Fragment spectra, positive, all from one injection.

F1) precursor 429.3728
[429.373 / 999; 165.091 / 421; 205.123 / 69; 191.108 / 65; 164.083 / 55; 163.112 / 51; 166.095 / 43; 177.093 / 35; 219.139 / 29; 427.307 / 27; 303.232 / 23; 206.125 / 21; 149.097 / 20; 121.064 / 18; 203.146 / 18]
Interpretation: Ion C29H49O2+, likely [M+H]+ of C29H48O2; structure open. Retention time: 580 s.
Peak formulas, by exact mass: 429.373 = C29H49O2+ precursor; 303.232 = C20H31O2+ loss of C9H18; 219.139 = C14H19O2+; 205.123 = C13H17O2+; 165.091 = C10H13O2+; 164.083 = C10H12O2+•; 163.112 = C11H15O+; 149.097 = C10H13O+; 121.064 = C8H9O+
Structure candidates for C29H48O2 [M+H]+, most likely first: C=C(C)CCCC(C)CCCC(C)CCCC1(C)CCc2c(C)c(O)c(C)c(C)c2O1: 0.30; C=C(C)C(CCC(C)CCCC(C)C)CCC1(C)CCc2c(C)c(O)c(C)c(C)c2O1: 0.03; none of these: 0.67

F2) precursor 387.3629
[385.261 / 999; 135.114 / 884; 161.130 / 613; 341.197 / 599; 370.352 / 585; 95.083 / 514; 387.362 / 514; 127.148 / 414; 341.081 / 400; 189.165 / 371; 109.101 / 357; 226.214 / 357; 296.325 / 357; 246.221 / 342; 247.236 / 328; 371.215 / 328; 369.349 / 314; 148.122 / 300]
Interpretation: Best ion formula, uncertain: C27H47O+. Retention time: 577 s.

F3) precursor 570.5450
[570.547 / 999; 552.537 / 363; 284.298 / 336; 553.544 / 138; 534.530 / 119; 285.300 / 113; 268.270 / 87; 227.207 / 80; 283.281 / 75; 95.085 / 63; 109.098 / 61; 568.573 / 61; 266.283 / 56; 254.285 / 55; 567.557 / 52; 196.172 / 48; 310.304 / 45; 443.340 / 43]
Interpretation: Probably Cer 35:0;O3, C35H71NO4, as [M+H]+. Retention time: 573 s.

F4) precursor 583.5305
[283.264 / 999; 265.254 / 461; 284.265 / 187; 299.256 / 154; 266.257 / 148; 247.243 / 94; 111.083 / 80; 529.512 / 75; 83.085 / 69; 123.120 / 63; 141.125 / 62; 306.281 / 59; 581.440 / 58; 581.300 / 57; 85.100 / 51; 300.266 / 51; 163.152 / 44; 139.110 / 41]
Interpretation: The ion is C36H71O5+. This scan alone may not settle the call. Retention time: 573 s.
Peak formulas, by exact mass: 299.256 = C18H35O3+; 283.264 = C18H35O2+; 85.100 = C6H13+; 83.085 = C6H11+
Structure candidates for C36H70O5 [M+H]+, most likely first: 12-(12-hydroxyoctadecanoyloxy)octadecanoic acid, CCCCCCC(O)CCCCCCCCCCC(=O)OC(CCCCCC)CCCCCCCCCCC(=O)O: 0.07; 12-(7-hydroxyoctadecanoyloxy)octadecanoic acid, CCCCCCCCCCCC(O)CCCCCC(=O)OC(CCCCCC)CCCCCCCCCCC(=O)O: 0.03; none of these: 0.90

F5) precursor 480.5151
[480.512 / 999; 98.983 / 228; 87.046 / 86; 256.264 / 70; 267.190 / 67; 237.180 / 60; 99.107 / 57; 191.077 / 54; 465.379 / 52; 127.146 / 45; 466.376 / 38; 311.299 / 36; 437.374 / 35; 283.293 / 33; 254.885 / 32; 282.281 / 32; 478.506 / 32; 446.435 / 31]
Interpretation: Best ion formula, uncertain: C32H66NO+. This scan alone may not settle the call. Retention time: 569 s.

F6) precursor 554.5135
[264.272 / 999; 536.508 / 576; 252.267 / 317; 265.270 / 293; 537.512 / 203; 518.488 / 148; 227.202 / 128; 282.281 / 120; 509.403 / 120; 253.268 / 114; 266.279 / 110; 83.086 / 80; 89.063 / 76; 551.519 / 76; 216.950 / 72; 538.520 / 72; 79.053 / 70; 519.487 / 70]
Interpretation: The ion is C34H68NO4+. This scan alone may not settle the call. Retention time: 571 s.

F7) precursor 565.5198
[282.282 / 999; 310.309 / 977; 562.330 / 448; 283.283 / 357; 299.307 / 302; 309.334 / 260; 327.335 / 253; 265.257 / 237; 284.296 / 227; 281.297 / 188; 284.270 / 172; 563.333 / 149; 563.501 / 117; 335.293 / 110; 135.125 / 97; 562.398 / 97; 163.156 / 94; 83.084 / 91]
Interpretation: The ion is C36H69O4+. This scan alone may not settle the call. Some main peaks are unassigned, so the spectrum may be mixed. Retention time: 574 s.

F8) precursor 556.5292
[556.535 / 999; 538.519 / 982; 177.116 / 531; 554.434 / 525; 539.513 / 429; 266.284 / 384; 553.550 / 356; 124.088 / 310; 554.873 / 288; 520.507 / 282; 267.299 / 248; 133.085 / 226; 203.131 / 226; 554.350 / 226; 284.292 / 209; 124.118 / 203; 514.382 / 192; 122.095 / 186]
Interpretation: Neutral losses: H2O to 538.519, 2 H2O to 520.507. Retention time: 587 s.

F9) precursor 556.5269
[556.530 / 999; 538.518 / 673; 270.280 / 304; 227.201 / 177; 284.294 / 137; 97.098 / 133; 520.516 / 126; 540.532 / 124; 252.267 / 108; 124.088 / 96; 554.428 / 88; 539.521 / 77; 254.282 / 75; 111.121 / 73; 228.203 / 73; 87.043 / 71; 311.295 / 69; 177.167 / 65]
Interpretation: Best ion formula, uncertain: C34H70NO4+. Retention time: 563 s.
Peak formulas, by exact mass: 556.530 = C34H70NO4+ precursor; 538.518 = C34H68NO3+ loss of H2O; 311.295 = C20H39O2+; 284.294 = C18H38NO+; 270.280 = C17H36NO+; 252.267 = C17H34N+; 227.201 = C14H27O2+

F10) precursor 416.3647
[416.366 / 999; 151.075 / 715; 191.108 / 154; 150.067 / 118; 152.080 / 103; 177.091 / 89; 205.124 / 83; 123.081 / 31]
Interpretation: Formula candidates: C24H51NO2P+, score 0.09. Retention time: 566 s.

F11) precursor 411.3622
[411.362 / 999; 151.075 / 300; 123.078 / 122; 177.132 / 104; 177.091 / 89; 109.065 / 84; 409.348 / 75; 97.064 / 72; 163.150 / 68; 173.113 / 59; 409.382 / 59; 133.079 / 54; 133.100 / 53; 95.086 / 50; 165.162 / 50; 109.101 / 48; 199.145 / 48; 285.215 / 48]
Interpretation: Best ion formula, uncertain: C29H47O+. This scan alone may not settle the call. Retention time: 566 s.

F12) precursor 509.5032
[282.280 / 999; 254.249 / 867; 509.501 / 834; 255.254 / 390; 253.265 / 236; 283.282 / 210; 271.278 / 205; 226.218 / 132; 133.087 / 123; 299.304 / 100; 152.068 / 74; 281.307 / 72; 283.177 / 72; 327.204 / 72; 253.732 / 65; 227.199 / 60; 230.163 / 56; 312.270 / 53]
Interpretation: Best ion formula, uncertain: C32H65N2O2+. This scan alone may not settle the call. Retention time: 581 s.
Peak formulas, by exact mass: 509.501 = C32H65N2O2+ precursor; 299.304 = C18H39N2O+; 282.280 = C18H36NO+; 253.265 = C16H33N2+; 227.199 = C14H27O2+
Structure candidates for C32H64N2O2 [M+H]+, most likely first: N-[2-(tetradecanoylamino)ethyl]hexadecanamide, CCCCCCCCCCCCCCCC(=O)NCCNC(=O)CCCCCCCCCCCCC: 0.11; N-[4-(tetradecanoylamino)butyl]tetradecanamide, CCCCCCCCCCCCCC(=O)NCCCCNC(=O)CCCCCCCCCCCCC: 0.03; none of these: 0.86

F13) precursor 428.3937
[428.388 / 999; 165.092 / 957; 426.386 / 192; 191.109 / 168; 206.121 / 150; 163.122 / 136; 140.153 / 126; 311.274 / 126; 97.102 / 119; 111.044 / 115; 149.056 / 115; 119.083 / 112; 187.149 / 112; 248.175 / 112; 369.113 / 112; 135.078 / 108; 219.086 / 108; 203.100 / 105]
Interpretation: Small ions: 163.122 C10H15N2+, 97.102 C7H13+. Retention time: 568 s.

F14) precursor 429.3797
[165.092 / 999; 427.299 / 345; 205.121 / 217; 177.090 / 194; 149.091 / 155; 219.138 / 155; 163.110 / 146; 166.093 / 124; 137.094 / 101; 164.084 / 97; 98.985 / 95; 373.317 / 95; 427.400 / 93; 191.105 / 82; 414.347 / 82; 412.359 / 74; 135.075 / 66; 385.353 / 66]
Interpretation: Small ions: 165.092 C10H13O2+, 149.091 C5H13N2O3+. Retention time: 579 s.

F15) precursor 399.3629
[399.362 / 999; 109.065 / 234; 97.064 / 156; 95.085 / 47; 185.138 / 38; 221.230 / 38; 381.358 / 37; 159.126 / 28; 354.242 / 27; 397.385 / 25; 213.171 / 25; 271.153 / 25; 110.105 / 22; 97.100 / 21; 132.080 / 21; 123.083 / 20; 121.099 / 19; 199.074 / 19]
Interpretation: Ion C28H47O+, likely [M+H]+ of C28H46O; structure open. Retention time: 577 s.
Peak formulas, by exact mass: 399.362 = C28H47O+ precursor; 109.065 = C7H9O+; 97.064 = C6H9O+; 95.085 = C7H11+
Structure candidates for C28H46O [M+H]+, most likely first: CCC(C)CCCC(C)C1CCC2C3CCC4=CC(=O)CCC4(C)C3CCC12C: 0.20; campest-4-en-3-one, CC(C)C(C)CCC(C)C1CCC2C3CCC4=CC(=O)CCC4(C)C3CCC12C: 0.14; CC(C)CCCC(C)C1CCC2C3C(C)CC4=CC(=O)CCC4(C)C3CCC12C: 0.04; none of these: 0.62

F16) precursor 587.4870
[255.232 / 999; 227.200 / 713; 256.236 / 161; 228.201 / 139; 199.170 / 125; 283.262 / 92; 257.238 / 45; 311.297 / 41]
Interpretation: Best ion formula, uncertain: C34H67O7+. This scan alone may not settle the call. Retention time: 580 s.
Peak formulas, by exact mass: 283.262 = C18H35O2+; 255.232 = C16H31O2+; 227.200 = C14H27O2+; 199.170 = C12H23O2+

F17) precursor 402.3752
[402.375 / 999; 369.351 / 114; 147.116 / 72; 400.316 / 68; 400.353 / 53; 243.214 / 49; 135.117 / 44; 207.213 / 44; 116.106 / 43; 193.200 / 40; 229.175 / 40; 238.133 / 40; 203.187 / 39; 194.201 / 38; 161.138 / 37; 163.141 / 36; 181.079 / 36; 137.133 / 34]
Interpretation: Best ion formula, uncertain: C27H48NO+. This scan alone may not settle the call. Retention time: 563 s.

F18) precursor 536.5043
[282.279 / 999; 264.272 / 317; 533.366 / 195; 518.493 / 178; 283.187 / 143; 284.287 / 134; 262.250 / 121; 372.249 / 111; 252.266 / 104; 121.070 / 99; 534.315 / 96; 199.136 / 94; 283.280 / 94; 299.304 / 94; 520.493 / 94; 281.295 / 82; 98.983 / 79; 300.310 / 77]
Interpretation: Ion C34H66NO3+, likely [M+H]+ of C34H65NO3; structure open. Retention time: 572 s.
Peak formulas, by exact mass: 518.493 = C34H64NO2+ loss of H2O; 282.279 = C18H36NO+

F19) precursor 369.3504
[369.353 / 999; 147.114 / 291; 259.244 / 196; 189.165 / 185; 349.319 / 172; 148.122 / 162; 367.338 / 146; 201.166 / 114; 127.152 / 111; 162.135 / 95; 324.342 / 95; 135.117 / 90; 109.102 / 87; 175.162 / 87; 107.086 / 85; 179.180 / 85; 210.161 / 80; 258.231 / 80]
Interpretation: The ion is C27H45+. This scan alone may not settle the call. Retention time: 579 s.

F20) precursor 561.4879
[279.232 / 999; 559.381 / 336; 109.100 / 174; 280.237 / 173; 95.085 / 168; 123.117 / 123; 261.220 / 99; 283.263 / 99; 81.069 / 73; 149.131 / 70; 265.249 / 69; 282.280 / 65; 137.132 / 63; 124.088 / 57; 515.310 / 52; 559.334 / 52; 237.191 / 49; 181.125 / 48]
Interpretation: Best ion formula, uncertain: C36H65O4+. Retention time: 590 s.
Peak formulas, by exact mass: 283.263 = C18H35O2+; 279.232 = C18H31O2+; 261.220 = C18H29O+; 137.132 = C10H17+; 123.117 = C9H15+; 109.100 = C8H13+; 95.085 = C7H11+

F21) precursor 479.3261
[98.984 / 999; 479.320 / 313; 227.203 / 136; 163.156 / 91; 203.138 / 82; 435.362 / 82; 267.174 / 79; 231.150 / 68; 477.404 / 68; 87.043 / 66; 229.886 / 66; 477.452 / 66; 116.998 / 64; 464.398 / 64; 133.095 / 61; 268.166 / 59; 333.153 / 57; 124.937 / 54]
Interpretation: Small ions: 163.156 C6H19N4O+, 87.043 C4H7O2+. Retention time: 588 s.

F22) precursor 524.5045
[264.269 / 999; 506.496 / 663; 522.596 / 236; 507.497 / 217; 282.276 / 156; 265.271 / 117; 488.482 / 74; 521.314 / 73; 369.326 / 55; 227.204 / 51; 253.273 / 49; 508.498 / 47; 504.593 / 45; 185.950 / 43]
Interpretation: Ion C33H66NO3+, likely [M+H]+ of C33H65NO3; structure open. Retention time: 571 s.

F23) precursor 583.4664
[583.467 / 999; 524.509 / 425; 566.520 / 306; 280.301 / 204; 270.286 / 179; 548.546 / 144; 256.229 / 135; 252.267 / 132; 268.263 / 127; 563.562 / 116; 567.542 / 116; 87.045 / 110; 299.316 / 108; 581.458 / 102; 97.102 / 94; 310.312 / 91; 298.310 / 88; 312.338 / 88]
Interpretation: Best ion formula, uncertain: C36H64NaO4+. Another ion of the same compound would help confirm this. Some main peaks are unassigned, so the spectrum may be mixed. Retention time: 590 s.

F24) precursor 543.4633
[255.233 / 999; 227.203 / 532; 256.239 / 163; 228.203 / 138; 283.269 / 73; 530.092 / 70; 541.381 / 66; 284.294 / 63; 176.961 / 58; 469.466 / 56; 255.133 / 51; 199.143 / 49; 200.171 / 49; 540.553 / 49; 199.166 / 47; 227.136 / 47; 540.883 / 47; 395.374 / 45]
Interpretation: Best ion formula, uncertain: C32H63O6+. This scan alone may not settle the call. Retention time: 584 s.
Peak formulas, by exact mass: 255.233 = C16H31O2+

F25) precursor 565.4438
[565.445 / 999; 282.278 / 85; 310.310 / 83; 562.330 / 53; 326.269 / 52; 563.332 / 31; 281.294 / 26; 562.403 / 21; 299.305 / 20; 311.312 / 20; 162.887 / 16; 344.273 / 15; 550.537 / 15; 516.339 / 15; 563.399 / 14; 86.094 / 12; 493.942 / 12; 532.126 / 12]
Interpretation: Best ion formula, uncertain: C32H62NaO6+. Another ion of the same compound would help confirm this. Retention time: 583 s.

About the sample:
Source: Homo sapiens
Mass spectrometer: maXis impact HD
Run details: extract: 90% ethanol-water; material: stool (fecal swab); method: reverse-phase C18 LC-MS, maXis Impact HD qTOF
Title: American Gut Phase 1 - Metabolomics
